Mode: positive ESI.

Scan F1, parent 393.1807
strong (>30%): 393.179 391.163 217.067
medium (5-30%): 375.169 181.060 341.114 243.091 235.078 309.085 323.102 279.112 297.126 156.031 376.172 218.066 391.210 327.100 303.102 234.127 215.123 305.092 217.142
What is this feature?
Mass differences fit H2O to 375.169. Tentative formulas, best first: C15H29N4O6S+ 0.09. Observed at 228 s.

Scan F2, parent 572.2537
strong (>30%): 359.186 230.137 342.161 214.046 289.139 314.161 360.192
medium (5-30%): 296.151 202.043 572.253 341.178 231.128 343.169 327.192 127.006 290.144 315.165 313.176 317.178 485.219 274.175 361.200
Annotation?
Not annotated. Observed at 184 s.

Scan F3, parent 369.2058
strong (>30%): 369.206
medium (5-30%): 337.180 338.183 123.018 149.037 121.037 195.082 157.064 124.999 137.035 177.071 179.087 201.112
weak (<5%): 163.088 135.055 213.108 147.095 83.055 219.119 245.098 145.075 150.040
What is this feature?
Mass differences fit CH4O to 337.180. Small ions: 123.018 C5H3N2O2+. Observed at 229 s.

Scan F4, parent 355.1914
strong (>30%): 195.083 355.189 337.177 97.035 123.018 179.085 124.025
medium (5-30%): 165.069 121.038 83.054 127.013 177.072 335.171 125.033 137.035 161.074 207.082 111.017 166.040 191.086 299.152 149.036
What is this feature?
Ion formula probably C22H27O4+. Some main peaks are unassigned, so the spectrum may be mixed. Observed at 238 s.

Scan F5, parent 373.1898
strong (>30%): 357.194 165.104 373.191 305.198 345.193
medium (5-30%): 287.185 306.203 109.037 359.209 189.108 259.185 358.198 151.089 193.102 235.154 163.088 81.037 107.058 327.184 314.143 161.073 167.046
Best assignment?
Mass differences fit CO to 345.193, CH2O2 to 327.184. Observed at 297 s.

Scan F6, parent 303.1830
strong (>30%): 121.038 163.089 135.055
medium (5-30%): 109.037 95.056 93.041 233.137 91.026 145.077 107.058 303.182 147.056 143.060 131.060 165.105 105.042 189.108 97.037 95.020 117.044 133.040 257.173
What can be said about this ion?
Small ions: 143.060 C9H7N2+, 131.060 C8H7N2+. Observed at 286 s.

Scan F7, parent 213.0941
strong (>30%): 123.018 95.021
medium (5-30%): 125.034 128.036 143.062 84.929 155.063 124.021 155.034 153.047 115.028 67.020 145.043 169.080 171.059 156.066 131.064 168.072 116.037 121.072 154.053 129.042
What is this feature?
No annotation. Observed at 172 s.

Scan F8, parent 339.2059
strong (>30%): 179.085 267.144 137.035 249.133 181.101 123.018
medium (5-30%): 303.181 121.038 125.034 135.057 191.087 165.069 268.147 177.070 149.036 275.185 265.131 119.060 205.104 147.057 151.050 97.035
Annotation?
Small ions: 125.034 C5H5N2O2+, 123.018 C5H3N2O2+, 119.060 C7H7N2+. Observed at 249 s.

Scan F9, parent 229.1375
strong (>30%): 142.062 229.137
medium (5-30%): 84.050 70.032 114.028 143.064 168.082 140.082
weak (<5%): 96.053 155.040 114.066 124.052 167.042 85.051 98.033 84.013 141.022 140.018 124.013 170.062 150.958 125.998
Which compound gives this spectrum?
No annotation. Observed at 23 s.

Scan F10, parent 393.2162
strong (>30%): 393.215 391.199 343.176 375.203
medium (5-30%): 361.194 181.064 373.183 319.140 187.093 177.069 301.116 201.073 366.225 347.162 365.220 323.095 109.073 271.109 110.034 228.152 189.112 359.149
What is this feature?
Mass differences fit H2O to 375.203, CO to 365.220. Small ions: 110.034 C4H4N3O+. Observed at 250 s.

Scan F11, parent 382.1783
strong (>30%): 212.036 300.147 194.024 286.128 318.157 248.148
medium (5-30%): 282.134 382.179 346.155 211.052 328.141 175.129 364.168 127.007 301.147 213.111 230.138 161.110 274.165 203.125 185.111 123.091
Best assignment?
Mass differences fit H2O to 364.168. Small ions: 123.091 C7H11N2+. Observed at 174 s.

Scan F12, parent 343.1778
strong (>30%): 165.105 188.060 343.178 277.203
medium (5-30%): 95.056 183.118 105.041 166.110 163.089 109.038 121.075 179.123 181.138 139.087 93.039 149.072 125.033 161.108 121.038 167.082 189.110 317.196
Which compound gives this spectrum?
No confident match or formula. Observed at 276 s.

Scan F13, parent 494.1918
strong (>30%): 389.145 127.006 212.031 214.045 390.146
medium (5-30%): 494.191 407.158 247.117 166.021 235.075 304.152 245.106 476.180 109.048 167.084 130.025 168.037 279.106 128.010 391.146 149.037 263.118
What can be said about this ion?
Mass differences fit H2O to 476.180. Observed at 171 s.

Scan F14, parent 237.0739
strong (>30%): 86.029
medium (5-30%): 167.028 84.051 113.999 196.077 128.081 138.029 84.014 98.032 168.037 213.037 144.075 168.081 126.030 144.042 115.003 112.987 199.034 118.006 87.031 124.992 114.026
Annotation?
Small ions: 138.029 C5H4N3O2+, 128.081 C5H10N3O+. Observed at 21 s.

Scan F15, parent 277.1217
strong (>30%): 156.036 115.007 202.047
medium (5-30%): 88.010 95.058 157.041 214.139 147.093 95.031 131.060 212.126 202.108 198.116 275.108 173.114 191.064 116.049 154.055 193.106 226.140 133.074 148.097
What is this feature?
Small ions: 148.097 C6H14NO3+, 131.060 C8H7N2+, 116.049 C8H6N+. Observed at 173 s.

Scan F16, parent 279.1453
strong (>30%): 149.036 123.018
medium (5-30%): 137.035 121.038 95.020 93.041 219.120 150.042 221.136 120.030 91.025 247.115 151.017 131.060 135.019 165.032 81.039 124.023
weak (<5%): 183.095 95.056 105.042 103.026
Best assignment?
Small ions: 131.060 C8H7N2+, 123.018 C5H3N2O2+. Observed at 297 s.

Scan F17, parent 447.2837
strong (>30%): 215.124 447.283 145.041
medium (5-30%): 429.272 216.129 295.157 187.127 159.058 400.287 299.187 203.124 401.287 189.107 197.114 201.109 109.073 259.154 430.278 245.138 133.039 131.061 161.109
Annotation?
Mass differences fit H2O to 429.272. Small ions: 131.061 C8H7N2+. Observed at 241 s.

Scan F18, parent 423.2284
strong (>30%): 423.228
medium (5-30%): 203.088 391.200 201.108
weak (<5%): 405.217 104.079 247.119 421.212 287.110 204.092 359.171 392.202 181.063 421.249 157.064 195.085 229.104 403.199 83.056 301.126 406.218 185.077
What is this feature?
Mass differences fit H2O to 405.217, CH4O to 391.200. Observed at 238 s.

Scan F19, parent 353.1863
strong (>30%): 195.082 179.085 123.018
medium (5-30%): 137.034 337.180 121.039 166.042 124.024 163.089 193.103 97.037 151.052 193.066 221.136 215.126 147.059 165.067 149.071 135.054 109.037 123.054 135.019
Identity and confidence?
Small ions: 123.018 C5H3N2O2+. Observed at 239 s.

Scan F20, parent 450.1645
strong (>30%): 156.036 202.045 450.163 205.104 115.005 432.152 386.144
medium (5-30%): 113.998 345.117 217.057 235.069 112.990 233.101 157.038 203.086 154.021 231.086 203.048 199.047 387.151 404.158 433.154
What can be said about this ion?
Mass differences fit H2O to 432.152. Observed at 168 s.

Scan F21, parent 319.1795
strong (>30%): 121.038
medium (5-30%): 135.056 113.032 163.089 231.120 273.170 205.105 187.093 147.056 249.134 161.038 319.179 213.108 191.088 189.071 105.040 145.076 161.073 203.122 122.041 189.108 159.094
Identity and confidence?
Small ions: 145.076 C9H9N2+. Observed at 200 s.

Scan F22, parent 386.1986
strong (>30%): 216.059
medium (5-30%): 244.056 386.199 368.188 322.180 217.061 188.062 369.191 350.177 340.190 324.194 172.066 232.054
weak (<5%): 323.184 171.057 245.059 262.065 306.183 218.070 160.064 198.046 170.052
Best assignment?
Ion formula probably C20H25FN5O2+. Estimated probability 0.51. Observed at 156 s.
Peak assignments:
m/z 386.199 C20H25FN5O2+ (precursor)
m/z 368.188 C20H23FN5O+ (H2O lost)
m/z 350.177 C20H21FN5+ (2 H2O lost)
m/z 216.059 C13H9FO2+•
m/z 188.062 C10H7FN3+
m/z 171.057 C7H8FN2O2+

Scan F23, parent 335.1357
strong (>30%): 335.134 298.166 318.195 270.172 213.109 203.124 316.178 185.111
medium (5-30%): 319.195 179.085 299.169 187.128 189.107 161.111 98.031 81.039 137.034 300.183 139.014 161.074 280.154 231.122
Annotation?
Small ions: 139.014 C5H3N2O3+. Observed at 208 s.

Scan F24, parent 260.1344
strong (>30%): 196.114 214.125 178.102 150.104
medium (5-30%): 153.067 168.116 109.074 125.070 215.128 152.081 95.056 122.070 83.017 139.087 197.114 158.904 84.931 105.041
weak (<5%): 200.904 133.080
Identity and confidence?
Small ions: 152.081 C7H10N3O+. Observed at 60 s.

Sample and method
Source given for the study: Several mushrooms species
Instrument: impact HD
Material: mushroom fruiting body tissue
Setting: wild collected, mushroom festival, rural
Extract: methanol
Project: Mount Pisgah Mushrooms 2019 Samples
Repository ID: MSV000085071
